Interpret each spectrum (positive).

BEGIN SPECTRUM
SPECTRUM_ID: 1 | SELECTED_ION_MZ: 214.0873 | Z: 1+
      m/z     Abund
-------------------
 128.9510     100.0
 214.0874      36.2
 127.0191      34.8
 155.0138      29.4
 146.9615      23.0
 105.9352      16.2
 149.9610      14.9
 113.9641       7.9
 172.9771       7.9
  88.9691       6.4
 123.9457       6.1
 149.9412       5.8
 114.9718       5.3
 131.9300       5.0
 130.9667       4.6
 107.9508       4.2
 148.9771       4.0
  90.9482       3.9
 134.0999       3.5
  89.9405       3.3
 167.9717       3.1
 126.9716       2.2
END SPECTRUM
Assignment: Probably not a sample metabolite as such: iron adduct ion, FeC7H18N4+. RT 0.7 min.

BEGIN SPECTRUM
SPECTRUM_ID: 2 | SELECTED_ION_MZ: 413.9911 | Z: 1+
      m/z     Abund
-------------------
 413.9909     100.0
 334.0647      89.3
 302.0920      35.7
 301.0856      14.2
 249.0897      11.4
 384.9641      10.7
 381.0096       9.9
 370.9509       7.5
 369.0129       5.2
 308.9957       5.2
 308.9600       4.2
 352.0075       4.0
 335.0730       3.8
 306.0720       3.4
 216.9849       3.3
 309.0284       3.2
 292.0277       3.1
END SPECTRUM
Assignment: Assigned ions: 384.9641 C17H10BrN2O2S+, 334.0647 C18H12N3O2S+, 302.0920 C18H12N3O2+. Best ion formula, uncertain: C18H13BrN3O2S+. RT 3.0 min.
Candidates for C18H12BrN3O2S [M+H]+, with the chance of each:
- O=C1C=C2SC3CC2(C=C1Br)c1c(c(O)c2c4c1=NCCC=4C=N2)N3 0.29
- O=C1C=C2SC3CC2(C=C1Br)C1C(=N3)C(=O)c2[nH]cc3c2C1=NCC3 0.12
- O=C1CC2SC3CC2(C=C1Br)c1c(c(=O)c2ncc4cc[nH]c1c42)N3 0.08
- O=C1C=C2SC3CC2(C=C1Br)c1c2c4c(c(O)c1=N3)N=CC=4CCN2 0.06
- something else 0.45

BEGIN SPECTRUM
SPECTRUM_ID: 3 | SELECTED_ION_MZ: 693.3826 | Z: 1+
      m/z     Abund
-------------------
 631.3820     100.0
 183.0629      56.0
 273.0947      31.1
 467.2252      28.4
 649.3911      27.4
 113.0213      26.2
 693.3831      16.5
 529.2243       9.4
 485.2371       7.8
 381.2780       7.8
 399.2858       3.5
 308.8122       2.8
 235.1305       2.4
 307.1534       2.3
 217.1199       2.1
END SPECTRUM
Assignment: Neutral losses: CO2 to 649.3911. Main product ions: 631.3820 C34H56NaO9+, 467.2252 C22H36NaO9+, 273.0947 C10H18NaO7+, 183.0629 C7H12NaO4+. Likely formula C35H58O12 ([M+Na]+, ion C35H58NaO12+). RT 6.3 min.

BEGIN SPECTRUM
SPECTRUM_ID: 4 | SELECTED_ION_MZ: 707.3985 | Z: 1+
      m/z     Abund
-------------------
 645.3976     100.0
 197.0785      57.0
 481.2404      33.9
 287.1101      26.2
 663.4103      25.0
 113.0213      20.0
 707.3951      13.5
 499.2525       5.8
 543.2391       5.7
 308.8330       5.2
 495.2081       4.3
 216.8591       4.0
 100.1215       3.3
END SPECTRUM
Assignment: Neutral losses: CO2 to 663.4103. Fragment formulas: 663.4103 C35H60NaO10+, 645.3976 C35H58NaO9+, 481.2404 C23H38NaO9+, 287.1101 C11H20NaO7+, 197.0785 C8H14NaO4+, 113.0213 C3H6NaO3+. Best ion formula, uncertain: C36H60NaO12+. RT 7.0 min.
Candidates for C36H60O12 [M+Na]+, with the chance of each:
- CCC1(C2OC(C3OC(O)(C(=O)O)C(C)CC3C)CC2C)CCC(C2(C)CCC3(CC(O)C(C)C(C(C)C(OC)C(C)C(=O)O)O3)O2)O1 0.29
- something else 0.71

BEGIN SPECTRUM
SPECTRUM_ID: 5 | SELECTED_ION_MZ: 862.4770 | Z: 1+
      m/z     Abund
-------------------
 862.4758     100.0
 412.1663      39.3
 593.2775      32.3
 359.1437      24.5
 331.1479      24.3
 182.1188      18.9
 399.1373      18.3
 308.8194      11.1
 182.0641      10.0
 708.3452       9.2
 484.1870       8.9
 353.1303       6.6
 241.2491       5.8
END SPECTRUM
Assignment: Fragments: 182.1188 C10H16NO2+, 182.0641 C9H12NOS+. [M+Na]+ of C45H69N5O8S; a weak lead is Apratoxin A, CCC(C)C1C(=O)N2CCCC2C(=O)OC(C(C)(C)C)CC(C)CC(O)C(C)C2=NC(C=C(C)C(=O)NC(Cc3ccc(OC)cc3)C(=O)N(C)C(C)C(=O)N1C)CS2 or something close to it. Likely class: Peptidomimetics. RT 7.1 min.
Candidates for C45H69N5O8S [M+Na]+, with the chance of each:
- Apratoxin A, CCC(C)C1C(=O)N2CCCC2C(=O)OC(C(C)(C)C)CC(C)CC(O)C(C)C2=NC(C=C(C)C(=O)NC(Cc3ccc(OC)cc3)C(=O)N(C)C(C)C(=O)N1C)CS2 0.41
- something else 0.59

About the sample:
Source: Stachytarpheta cayennensis
MS platform: Q Exactive
Preparation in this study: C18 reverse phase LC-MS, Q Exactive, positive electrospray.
Latitude and longitude as deposited: 21.64 N, 158.07 W
Method: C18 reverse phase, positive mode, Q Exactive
Extract: methanol-water (4:1)
Material: plant
Study: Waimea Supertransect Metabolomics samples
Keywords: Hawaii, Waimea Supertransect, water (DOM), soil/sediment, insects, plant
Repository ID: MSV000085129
